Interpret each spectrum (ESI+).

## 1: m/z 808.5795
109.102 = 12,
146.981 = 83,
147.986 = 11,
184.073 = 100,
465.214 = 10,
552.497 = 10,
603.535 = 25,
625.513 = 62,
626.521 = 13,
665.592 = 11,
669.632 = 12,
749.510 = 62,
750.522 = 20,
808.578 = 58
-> Tentatively the lipid PC 38:5 (C46H82NO8P, [M+H]+). Estimated probability 0.65. tR 735 s.
Peaks:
184.073 = C5H15NO4P+
552.497 = C34H66NO4+
603.535 = C39H71O4+
626.521 = C37H73NO4P+
749.510 = C43H74O8P+
750.522 = C43H75O8P+•
808.578 = precursor

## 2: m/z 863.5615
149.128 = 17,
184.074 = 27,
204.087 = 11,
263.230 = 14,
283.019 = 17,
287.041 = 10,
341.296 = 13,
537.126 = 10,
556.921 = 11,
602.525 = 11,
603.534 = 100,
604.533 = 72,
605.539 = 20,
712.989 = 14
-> Ion C45H84O13P+, likely [M+H]+ of C45H83O13P; structure open. Class: Glycerophospholipids. Estimated probability 0.75. tR 739 s.
Peaks:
283.019 = C8H12O9P+
287.041 = C11H11O9+
602.525 = C39H70O4+•
603.534 = C39H71O4+

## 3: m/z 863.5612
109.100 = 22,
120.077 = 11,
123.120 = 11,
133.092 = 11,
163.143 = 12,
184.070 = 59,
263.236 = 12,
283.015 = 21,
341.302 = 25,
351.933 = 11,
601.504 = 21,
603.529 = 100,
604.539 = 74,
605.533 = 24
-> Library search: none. No formula scored well. Small ions: 163.143 C7H19N2O2+. tR 746 s.

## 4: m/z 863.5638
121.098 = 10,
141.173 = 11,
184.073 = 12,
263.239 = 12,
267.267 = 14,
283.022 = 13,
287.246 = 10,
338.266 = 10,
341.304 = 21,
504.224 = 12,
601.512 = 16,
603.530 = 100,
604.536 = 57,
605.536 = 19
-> Ion C45H84O13P+, likely [M+H]+ of C45H83O13P; structure open. Estimated probability 0.79. tR 749 s.
Peaks:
184.073 = C9H12O4+•
267.267 = C18H35O+
341.304 = C21H41O3+
603.530 = C39H71O4+

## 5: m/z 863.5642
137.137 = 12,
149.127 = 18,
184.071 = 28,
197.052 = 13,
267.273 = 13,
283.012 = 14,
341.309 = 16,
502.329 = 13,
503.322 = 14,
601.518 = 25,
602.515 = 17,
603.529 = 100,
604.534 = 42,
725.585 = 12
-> Ion C45H84O13P+, likely [M+H]+ of C45H83O13P; structure open. Class: Glycerophospholipids. Estimated probability 0.75. tR 759 s.
Peaks:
184.071 = C9H12O4+•
283.012 = C15H8O4P+
503.322 = C26H47O9+
601.518 = C39H69O4+
603.529 = C39H71O4+

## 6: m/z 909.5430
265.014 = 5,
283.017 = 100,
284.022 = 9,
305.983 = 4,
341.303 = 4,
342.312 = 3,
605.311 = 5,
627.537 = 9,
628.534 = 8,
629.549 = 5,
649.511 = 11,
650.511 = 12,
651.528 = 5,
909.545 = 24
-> Ion C47H83NaO13P+, likely [M+Na]+ of C47H83O13P; structure open. Class: Glycerophospholipids. Estimated probability 0.80. tR 762 s.
Peaks:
283.017 = C6H13NaO9P+
341.303 = C21H41O3+
627.537 = C41H71O4+
909.545 = precursor

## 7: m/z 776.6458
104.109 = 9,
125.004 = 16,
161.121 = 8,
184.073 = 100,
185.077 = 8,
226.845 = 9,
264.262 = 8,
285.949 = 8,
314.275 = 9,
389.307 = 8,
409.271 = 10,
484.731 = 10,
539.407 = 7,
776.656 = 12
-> Tentatively the lipid PC O-36:0 (C44H90NO7P, [M+H]+). A better scan would help confirm this. Estimated probability 0.61. tR 775 s.
Peaks:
184.073 = C5H15NO4P+
539.407 = C28H60O7P+
776.656 = precursor

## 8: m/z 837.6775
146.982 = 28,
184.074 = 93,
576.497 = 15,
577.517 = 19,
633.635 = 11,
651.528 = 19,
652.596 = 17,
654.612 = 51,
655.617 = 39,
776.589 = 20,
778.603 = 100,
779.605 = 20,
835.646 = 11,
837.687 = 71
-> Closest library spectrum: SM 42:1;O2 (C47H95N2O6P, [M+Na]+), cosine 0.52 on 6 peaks; too weak to name it. No formula scored well. Precursor loses C3H9N to 778.603. tR 776 s.

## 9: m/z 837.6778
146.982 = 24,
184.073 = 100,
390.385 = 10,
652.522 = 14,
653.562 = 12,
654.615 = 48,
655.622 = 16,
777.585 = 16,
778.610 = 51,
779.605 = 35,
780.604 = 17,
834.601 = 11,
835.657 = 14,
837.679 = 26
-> Tentative composition C47H95N2NaO6P+. Class: Sphingolipids. Estimated probability 0.86. tR 782 s.
Peaks:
146.982 = C2H5NaO4P+
778.610 = C44H86NNaO6P+
779.605 = C43H85N2NaO6P+
837.679 = precursor

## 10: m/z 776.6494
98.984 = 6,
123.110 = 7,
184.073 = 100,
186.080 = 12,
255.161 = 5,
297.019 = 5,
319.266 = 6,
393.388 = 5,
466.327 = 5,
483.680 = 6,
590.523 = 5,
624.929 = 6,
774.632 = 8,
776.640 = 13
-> Likely the lipid PC O-36:0 (C44H90NO7P, [M+H]+). Estimated probability 0.75. tR 785 s.
Peaks:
98.984 = H4O4P+
184.073 = C5H15NO4P+
466.327 = C23H49NO6P+
590.523 = C34H73NO4P+

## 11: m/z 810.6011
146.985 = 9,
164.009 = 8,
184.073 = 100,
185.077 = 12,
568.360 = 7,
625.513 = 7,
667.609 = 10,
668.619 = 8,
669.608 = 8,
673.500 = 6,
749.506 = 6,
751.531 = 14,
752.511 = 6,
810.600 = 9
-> Likely the lipid PC 38:4 (C46H84NO8P, [M+H]+). Estimated probability 0.82. tR 811 s.
Peaks:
184.073 = C5H15NO4P+
751.531 = C43H76O8P+

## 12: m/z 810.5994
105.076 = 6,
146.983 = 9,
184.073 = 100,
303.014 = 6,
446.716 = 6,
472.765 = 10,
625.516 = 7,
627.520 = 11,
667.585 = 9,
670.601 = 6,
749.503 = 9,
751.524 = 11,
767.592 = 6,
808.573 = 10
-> Likely the lipid PC 38:4 (C46H84NO8P, [M+H]+). Estimated probability 0.83. tR 815 s.
Peaks:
146.983 = C4H4O4P+
184.073 = C5H15NO4P+
751.524 = C43H76O8P+
767.592 = C45H84O7P+

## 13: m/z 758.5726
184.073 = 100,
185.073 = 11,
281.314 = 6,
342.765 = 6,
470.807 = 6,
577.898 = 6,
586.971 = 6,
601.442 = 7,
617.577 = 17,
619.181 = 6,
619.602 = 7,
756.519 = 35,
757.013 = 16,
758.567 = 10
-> Ion C42H81NO8P+, likely [M+H]+ of C42H80NO8P; structure open. Class: Glycerophospholipids. A better scan would help confirm this. Estimated probability 0.90. tR 830 s.
Peaks:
184.073 = C5H15NO4P+
619.602 = C41H79O3+
758.567 = precursor

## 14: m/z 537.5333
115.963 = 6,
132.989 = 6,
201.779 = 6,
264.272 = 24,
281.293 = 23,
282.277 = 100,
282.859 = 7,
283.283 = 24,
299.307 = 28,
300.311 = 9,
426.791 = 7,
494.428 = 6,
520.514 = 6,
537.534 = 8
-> Ion C34H69N2O2+, likely [M+H]+ of C34H68N2O2; structure open. Estimated probability 0.76. tR 845 s.
Peaks:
281.293 = C18H37N2+
282.277 = C18H36NO+
299.307 = C18H39N2O+
537.534 = precursor
Candidates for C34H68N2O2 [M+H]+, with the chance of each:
N-[2-(hexadecanoylamino)ethyl]hexadecanamide, CCCCCCCCCCCCCCCC(=O)NCCNC(=O)CCCCCCCCCCCCCCC (31%)
2-hexyl-N-[2-(2-hexyldecanoylamino)ethyl]decanamide, CCCCCCCCC(CCCCCC)C(=O)NCCNC(=O)C(CCCCCC)CCCCCCCC (6%)
none of these (63%)

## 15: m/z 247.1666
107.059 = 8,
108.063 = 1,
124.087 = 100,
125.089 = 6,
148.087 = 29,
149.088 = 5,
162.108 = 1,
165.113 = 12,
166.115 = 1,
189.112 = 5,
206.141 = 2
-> Tentative composition C12H19N6+. Estimated probability 0.74. tR 977 s.
Peaks:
107.059 = C6H7N2+
124.087 = C6H10N3+
148.087 = C8H10N3+
165.113 = C8H13N4+
189.112 = C10H13N4+

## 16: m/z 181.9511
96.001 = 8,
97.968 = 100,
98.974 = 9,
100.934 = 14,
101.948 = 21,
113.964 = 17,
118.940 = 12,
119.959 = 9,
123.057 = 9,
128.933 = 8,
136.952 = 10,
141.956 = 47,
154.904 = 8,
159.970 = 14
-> Likely inorganic or metal-containing ion. Estimated probability 0.80. tR 998 s.

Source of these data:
Source: Mus musculus
Mass spectrometer: maXis
Preparation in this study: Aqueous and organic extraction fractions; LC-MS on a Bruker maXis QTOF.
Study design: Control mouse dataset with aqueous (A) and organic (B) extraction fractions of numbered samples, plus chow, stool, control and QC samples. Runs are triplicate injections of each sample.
Extract: aqueous
Data set: Mouse dataset
Accession: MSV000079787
